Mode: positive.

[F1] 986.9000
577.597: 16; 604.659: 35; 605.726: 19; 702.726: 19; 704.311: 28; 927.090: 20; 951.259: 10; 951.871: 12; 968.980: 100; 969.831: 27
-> Ion formula probably C63H118NO6+. What was isolated is the M+2 isotope of that ion. Retention 71.1 min.

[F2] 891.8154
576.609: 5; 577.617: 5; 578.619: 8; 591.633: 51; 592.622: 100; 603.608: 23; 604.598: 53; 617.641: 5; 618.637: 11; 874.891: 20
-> Ion formula probably C56H108NO6+. What was isolated is the M+1 isotope of that ion. Retention 71.1 min.

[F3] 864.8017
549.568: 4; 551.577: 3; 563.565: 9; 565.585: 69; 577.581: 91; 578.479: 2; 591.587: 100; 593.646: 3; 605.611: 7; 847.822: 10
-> Ion formula C54H106NO6+; adduct and structure open. A better scan would help confirm this. Retention 71.1 min.

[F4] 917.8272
590.579: 7; 601.593: 7 C41H77O2+; 602.538: 20 C35H72NO6+; 603.573: 26 C40H75O3+; 604.562: 50; 617.575: 42; 618.561: 100 C40H74O4+•; 619.616: 10 C40H79N2O2+; 620.621: 11; 900.827: 42 C57H108N2O5+•
-> Ion formula probably C57H109N2O6+. Another ion of the same compound would help confirm this. (p = 0.71). Retention 71.2 min.

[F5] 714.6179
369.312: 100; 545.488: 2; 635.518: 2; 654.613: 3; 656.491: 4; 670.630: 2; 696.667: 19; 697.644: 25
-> Ion formula probably C49H80NO2+. A better scan would help confirm this. Retention 71.3 min.

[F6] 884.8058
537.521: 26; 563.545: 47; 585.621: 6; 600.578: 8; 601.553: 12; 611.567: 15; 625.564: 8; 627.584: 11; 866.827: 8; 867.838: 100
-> Ion formula probably C57H106NO5+. A better scan would help confirm this. Retention 71.3 min.

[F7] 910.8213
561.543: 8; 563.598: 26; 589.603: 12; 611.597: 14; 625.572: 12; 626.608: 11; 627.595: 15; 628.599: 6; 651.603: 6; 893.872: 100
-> Ion formula probably C59H108NO5+. A better scan would help confirm this. Retention 71.3 min.

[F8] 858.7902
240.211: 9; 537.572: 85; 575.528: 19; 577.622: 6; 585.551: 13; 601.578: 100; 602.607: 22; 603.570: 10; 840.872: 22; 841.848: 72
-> Ion formula probably C55H104NO5+. Retention 71.3 min.

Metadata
Organism or sample type: Mus musculus
Mass spectrometer: LTQ Orbitrap Velos
Study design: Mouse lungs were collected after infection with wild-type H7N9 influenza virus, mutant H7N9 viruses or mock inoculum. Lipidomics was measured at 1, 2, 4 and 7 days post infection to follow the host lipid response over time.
Time: 2 days
Method: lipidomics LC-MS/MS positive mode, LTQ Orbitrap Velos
Material: lung
Title: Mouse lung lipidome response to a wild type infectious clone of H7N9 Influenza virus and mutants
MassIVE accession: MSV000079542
